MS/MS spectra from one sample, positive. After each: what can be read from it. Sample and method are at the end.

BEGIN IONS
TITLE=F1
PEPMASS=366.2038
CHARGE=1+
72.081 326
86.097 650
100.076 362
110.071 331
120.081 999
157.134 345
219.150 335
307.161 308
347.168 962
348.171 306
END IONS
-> C18H28N3O5+; most likely C18H27N3O5 as [M+H]+. No structure assigned. tR 113 s.
Annotated peaks: 72.081 C4H10N+; 86.097 C5H12N+; 100.076 C5H10NO+; 110.071 C5H8N3+; 120.081 C8H10N+; 157.134 C8H17N2O+; 219.150 C13H19N2O+

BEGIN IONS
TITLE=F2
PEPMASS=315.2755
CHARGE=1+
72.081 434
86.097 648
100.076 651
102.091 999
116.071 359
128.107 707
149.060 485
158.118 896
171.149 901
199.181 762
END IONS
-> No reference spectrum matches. Tentative formulas, best first: C16H35N4O2+ 0.65. Top candidate: [M+H]+ of C16H34N4O2. Under C16H35N4O2+: fragments: 199.181 C11H23N2O+, 171.149 C9H19N2O+, 158.118 C8H16NO2+, 149.060 C9H9O2+, 128.107 C7H14NO+, 116.071 C5H10NO2+, 102.091 C5H12NO+, 100.076 C5H10NO+, 86.097 C5H12N+, 72.081 C4H10N+. tR 113 s.

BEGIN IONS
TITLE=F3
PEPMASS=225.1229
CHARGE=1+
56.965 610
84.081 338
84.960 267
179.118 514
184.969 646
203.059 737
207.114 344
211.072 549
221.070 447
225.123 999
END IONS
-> Tentative composition C11H17N2O3+. tR 113 s.

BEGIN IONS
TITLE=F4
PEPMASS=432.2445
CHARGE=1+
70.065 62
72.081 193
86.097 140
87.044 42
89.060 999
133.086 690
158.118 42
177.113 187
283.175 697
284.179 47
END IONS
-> Tentative composition C17H38NO11+. tR 114 s.
Chance of each structure for C17H34O11 [M+NH4]+: OCCOCCOCCOCCOCCOCCOC1OCC(O)C(O)C1O (in silico) 9%; O=C(O)OCCOCCOCCOCCOCCOCCOCCOCCO 8%; OCCOCCOCCOCCOCCOCCOC1OC(CO)C(O)C1O (in silico) 4%; not listed 79%
Annotated peaks: 87.044 C4H7O2+; 89.060 C4H9O2+; 158.118 C8H16NO2+; 177.113 C8H17O4+; 283.175 C12H27O7+

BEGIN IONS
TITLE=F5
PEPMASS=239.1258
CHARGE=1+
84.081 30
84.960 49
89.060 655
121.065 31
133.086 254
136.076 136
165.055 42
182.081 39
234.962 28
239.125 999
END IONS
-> Tentative composition C11H20NaO4+. A better scan would help confirm this. tR 114 s.
Annotated peaks: 89.060 C4H9O2+; 121.065 C8H9O+; 239.125 precursor

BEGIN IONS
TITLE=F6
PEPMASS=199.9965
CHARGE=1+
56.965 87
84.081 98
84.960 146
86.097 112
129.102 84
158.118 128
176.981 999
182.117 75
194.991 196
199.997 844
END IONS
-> Reads as inorganic or metal-containing ion. tR 114 s.

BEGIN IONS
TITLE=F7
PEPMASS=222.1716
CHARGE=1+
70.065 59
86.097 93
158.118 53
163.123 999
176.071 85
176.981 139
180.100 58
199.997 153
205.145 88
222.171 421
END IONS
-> Tentative composition C11H20N5+. tR 114 s.
Annotated peaks: 70.065 C4H8N+; 86.097 C5H12N+; 163.123 C10H15N2+ (loss of CH5N3); 205.145 C11H17N4+ (loss of NH3); 222.171 precursor

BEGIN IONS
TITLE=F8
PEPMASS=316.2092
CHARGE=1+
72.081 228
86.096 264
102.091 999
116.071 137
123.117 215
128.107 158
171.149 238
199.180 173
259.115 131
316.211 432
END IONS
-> C16H30NO5+; most likely C16H29NO5 as [M+H]+. No structure assigned. tR 115 s.
Chance of each structure for C16H29NO5 [M+H]+: COC(=O)CCC(=O)OCCN1C(C)(C)CC(O)CC1(C)C 14%; CC1(C)CC(OC(=O)CCCC(=O)O)CC(C)(C)N1CCO (in silico) 12%; not listed 74%
Annotated peaks: 72.081 C4H10N+; 86.096 C5H12N+; 102.091 C5H12NO+; 116.071 C5H10NO2+; 123.117 C9H15+; 128.107 C7H14NO+; 316.211 precursor

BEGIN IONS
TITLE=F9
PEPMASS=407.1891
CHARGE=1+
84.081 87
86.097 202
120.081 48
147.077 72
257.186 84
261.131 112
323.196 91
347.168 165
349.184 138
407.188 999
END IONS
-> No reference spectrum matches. No confident formula. Precursor loses C2H4O2 to 347.168, C6H10O4 to 261.131. By mass alone: 120.081 C8H10N+, 86.097 C5H12N+, 84.081 C5H10N+. Commonly read as 120.081 (phenylalanine immonium), 86.097 (leucine or isoleucine immonium), 84.081 (lysine or pipecolate immonium), though other structures fit. tR 116 s.

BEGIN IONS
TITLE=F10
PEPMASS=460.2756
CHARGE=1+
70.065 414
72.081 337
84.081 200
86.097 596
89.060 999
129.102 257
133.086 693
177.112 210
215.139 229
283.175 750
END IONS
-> Ion formula C19H42NO11+; adduct and structure open. Class: Carboxylic acids and derivatives. A better scan would help confirm this. tR 116 s.
Annotated peaks: 89.060 C4H9O2+; 177.112 C8H17O4+; 283.175 C12H27O7+

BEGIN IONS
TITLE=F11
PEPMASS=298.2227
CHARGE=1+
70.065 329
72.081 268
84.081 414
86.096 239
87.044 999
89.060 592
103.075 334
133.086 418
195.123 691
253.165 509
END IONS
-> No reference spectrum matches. No confident formula. Precursor loses C2H7N to 253.165. By mass alone: 89.060 C4H9O2+, 87.044 C4H7O2+, 86.096 C5H12N+, 84.081 C5H10N+, 72.081 C4H10N+, 70.065 C4H8N+. Commonly read as 89.060 (polyethylene glycol unit), 86.096 (leucine or isoleucine immonium), 84.081 (lysine or pipecolate immonium), though other structures fit. tR 116 s.

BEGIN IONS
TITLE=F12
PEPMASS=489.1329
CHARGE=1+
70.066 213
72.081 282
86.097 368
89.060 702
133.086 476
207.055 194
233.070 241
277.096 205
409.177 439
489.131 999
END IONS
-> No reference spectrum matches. No confident formula. Precursor loses SO3 to 409.177. By mass alone: 89.060 C4H9O2+, 86.097 C5H12N+, 72.081 C4H10N+, 70.066 C4H8N+. Commonly read as 89.060 (polyethylene glycol unit), 86.097 (leucine or isoleucine immonium), 70.066 (proline immonium), though other structures fit. tR 117 s.

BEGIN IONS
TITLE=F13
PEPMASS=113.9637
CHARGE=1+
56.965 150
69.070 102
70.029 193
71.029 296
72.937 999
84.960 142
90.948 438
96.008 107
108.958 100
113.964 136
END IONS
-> Likely iron adduct ion: FeC2H4NO+. tR 117 s.

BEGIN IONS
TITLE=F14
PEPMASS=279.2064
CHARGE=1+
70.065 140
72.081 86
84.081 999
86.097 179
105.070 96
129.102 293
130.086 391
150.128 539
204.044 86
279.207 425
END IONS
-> Tentative composition C16H27N2O2+. tR 118 s.
Annotated peaks: 70.065 C4H8N+; 72.081 C4H10N+; 84.081 C5H10N+; 86.097 C5H12N+; 105.070 C8H9+; 129.102 C6H13N2O+; 130.086 C6H12NO2+; 150.128 C10H16N+; 279.207 precursor

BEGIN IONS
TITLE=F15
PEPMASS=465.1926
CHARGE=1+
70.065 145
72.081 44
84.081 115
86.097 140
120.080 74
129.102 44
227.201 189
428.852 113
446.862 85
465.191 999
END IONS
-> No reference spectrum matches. No confident formula. By mass alone: 120.080 C8H10N+, 86.097 C5H12N+, 84.081 C5H10N+, 72.081 C4H10N+, 70.065 C4H8N+. Commonly read as 120.080 (phenylalanine immonium), 86.097 (leucine or isoleucine immonium), 84.081 (lysine or pipecolate immonium), though other structures fit. tR 118 s.

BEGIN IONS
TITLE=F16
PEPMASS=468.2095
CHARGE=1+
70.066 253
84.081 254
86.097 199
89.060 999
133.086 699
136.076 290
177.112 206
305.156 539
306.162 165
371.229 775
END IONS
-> Tentative composition C16H38NO12S+. Class: Organic sulfuric acids and derivatives. A better scan would help confirm this. tR 118 s.
Annotated peaks: 89.060 C4H9O2+; 177.112 C8H17O4+; 371.229 C16H35O9+ (loss of H3NO3S)

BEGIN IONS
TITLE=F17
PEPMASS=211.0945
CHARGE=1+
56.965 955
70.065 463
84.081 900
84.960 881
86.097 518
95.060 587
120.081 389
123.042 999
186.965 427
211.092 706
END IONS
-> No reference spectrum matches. No confident formula. By mass alone: 120.081 C8H10N+, 95.060 C5H7N2+, 70.065 C4H8N+. Commonly read as 120.081 (phenylalanine immonium), 70.065 (proline immonium), though other structures fit. tR 119 s.

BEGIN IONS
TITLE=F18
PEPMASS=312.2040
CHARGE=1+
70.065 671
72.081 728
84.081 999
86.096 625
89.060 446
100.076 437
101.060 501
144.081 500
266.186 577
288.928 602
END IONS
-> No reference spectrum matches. No confident formula. By mass alone: 144.081 C10H10N+, 89.060 C4H9O2+, 86.096 C5H12N+, 84.081 C5H10N+, 72.081 C4H10N+, 70.065 C4H8N+. Commonly read as 89.060 (polyethylene glycol unit), 86.096 (leucine or isoleucine immonium), 84.081 (lysine or pipecolate immonium), though other structures fit. tR 119 s.

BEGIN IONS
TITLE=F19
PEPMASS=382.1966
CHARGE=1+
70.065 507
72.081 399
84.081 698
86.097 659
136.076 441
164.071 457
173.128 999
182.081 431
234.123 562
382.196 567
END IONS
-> Tentative composition C18H28N3O6+. tR 119 s.
Chance of each structure for C18H27N3O6 [M+H]+: Ser-Ile-Tyr, CCC(C)C(NC(=O)C(N)CO)C(=O)NC(Cc1ccc(O)cc1)C(=O)O 14%; Ser-Leu-Tyr, CC(C)CC(NC(=O)C(N)CO)C(=O)NC(Cc1ccc(O)cc1)C(=O)O 8%; Val-Thr-Tyr, CC(C)C(N)C(=O)NC(C(=O)NC(Cc1ccc(O)cc1)C(=O)O)C(C)O 4%; not listed 74%
Annotated peaks: 70.065 C4H8N+; 72.081 C4H10N+; 84.081 C5H10N+; 86.097 C5H12N+; 136.076 C8H10NO+; 164.071 C9H10NO2+; 173.128 C8H17N2O2+; 182.081 C9H12NO3+; 234.123 C12H16N3O2+; 382.196 precursor

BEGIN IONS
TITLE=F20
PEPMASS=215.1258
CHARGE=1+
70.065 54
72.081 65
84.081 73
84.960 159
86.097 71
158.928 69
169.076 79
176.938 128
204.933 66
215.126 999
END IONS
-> Reads as inorganic or metal-containing ion. A better scan would help confirm this. tR 119 s.

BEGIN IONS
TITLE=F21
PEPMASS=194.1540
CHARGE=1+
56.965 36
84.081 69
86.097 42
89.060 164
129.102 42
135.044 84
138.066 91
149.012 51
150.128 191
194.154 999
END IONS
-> Tentative composition C12H20NO+. tR 119 s.

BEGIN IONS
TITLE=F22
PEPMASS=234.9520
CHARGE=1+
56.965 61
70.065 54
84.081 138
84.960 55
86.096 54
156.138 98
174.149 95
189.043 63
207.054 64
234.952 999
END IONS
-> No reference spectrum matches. No confident formula. tR 119 s.

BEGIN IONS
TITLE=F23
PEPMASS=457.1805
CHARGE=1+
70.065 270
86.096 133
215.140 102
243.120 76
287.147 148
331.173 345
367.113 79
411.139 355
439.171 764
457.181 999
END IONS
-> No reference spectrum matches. Tentative formulas, best first: C20H29N2O10+ 0.69. Top candidate: [M+H]+ of C20H28N2O10. Under C20H29N2O10+: main product ions: 439.171 C20H27N2O9+, 411.139 C18H23N2O9+, 367.113 C16H19N2O8+, 287.147 C14H23O6+, 215.140 C10H19N2O3+, 86.096 C5H12N+, 70.065 C4H8N+. Precursor loses H2O to 439.171, C2H6O to 411.139. tR 120 s.

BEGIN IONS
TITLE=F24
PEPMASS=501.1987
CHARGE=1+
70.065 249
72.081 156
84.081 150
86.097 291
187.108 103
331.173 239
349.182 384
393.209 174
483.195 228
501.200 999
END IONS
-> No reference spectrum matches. No confident formula. By mass alone: 86.097 C5H12N+, 84.081 C5H10N+, 72.081 C4H10N+, 70.065 C4H8N+. Commonly read as 86.097 (leucine or isoleucine immonium), 84.081 (lysine or pipecolate immonium), 70.065 (proline immonium), though other structures fit. tR 120 s.

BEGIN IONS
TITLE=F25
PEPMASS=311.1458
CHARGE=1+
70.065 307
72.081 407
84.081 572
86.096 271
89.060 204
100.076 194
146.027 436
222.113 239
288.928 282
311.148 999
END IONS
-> Tentative composition C12H19N6O4+. The call may need more than this one scan. tR 121 s.
Chance of each structure for C6H9N3O2 [2M+H]+: histidine, NC(Cc1c[nH]cn1)C(=O)O 30%; not listed 70%
Annotated peaks: 70.065 C4H8N+; 72.081 C4H10N+; 84.081 C5H10N+; 86.096 C5H12N+; 89.060 C4H9O2+; 100.076 C5H10NO+; 311.148 precursor

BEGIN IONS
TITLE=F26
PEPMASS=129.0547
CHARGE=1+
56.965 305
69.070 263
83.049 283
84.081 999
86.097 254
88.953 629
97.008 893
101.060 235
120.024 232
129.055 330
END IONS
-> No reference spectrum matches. No confident formula. Precursor loses CO to 101.060, CH2O2 to 83.049. By mass alone: 69.070 C5H9+. tR 121 s.

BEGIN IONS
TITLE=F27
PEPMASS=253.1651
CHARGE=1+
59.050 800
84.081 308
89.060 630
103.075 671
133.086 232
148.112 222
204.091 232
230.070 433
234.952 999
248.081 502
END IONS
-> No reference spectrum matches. No confident formula. By mass alone: 148.112 C10H14N+, 89.060 C4H9O2+, 84.081 C5H10N+, 59.050 C3H7O+. Commonly read as 89.060 (polyethylene glycol unit), 84.081 (lysine or pipecolate immonium), though other structures fit. tR 121 s.

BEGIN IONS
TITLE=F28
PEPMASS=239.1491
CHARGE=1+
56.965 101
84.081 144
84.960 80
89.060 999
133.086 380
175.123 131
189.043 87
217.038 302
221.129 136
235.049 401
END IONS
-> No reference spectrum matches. No confident formula. By mass alone: 89.060 C4H9O2+, 84.081 C5H10N+. Commonly read as 89.060 (polyethylene glycol unit), though other structures fit. tR 122 s.

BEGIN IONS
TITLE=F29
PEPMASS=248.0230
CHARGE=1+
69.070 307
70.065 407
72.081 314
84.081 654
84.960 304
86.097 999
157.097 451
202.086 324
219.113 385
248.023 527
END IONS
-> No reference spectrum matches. No confident formula. By mass alone: 70.065 C4H8N+, 69.070 C5H9+. Commonly read as 70.065 (proline immonium), though other structures fit. tR 122 s.

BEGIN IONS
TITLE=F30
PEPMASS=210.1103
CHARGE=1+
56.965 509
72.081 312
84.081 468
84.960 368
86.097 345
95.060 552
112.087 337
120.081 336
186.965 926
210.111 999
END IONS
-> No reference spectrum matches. No confident formula. By mass alone: 86.097 C5H12N+, 84.081 C5H10N+, 72.081 C4H10N+. Commonly read as 86.097 (leucine or isoleucine immonium), 84.081 (lysine or pipecolate immonium), though other structures fit. tR 123 s.

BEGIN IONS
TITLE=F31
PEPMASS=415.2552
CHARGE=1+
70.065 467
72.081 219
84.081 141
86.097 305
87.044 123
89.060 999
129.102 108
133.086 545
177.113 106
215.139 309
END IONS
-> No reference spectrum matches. No confident formula. By mass alone: 89.060 C4H9O2+, 87.044 C4H7O2+, 86.097 C5H12N+, 84.081 C5H10N+, 72.081 C4H10N+, 70.065 C4H8N+. Commonly read as 89.060 (polyethylene glycol unit), 86.097 (leucine or isoleucine immonium), 70.065 (proline immonium), though other structures fit. tR 123 s.

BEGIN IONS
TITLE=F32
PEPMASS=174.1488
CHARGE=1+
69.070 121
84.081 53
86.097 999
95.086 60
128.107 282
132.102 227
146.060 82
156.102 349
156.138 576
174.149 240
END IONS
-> C9H20NO2+; most likely C9H19NO2 as [M+H]+. No structure assigned. tR 124 s.
Annotated peaks: 69.070 C5H9+; 84.081 C5H10N+ (loss of C4H10O2); 86.097 C5H12N+ (loss of C4H8O2); 95.086 C7H11+ (loss of C2H9NO2); 128.107 C7H14NO+ (loss of C2H6O); 132.102 C6H14NO2+ (loss of C3H6); 156.138 C9H18NO+ (loss of H2O); 174.149 precursor

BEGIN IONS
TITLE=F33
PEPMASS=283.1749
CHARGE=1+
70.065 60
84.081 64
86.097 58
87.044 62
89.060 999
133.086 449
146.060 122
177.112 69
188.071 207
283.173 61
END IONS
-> Tentatively Hexaethylene glycol, OCCOCCOCCOCCOCCOCCO (C12H26O7, [M+H]+). tR 124 s.
Chance of each structure for C12H26O7 [M+H]+: Hexaethylene glycol, OCCOCCOCCOCCOCCOCCO 56%; not listed 44%
Annotated peaks: 87.044 C4H7O2+; 89.060 C4H9O2+; 177.112 C8H17O4+; 283.173 precursor

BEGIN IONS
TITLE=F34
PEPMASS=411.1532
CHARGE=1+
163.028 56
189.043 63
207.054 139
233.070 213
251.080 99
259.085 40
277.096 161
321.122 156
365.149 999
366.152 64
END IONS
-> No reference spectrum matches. Tentative formulas, best first: C14H27N4O8S+ 0.13. Precursor loses CH2O2 to 365.149. tR 125 s.

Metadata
Species: Homo sapiens
Acquired on: Q Exactive
Study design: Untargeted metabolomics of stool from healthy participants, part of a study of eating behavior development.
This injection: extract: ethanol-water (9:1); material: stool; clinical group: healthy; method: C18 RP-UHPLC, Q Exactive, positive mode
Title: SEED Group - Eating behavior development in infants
Tags: Metabolomics
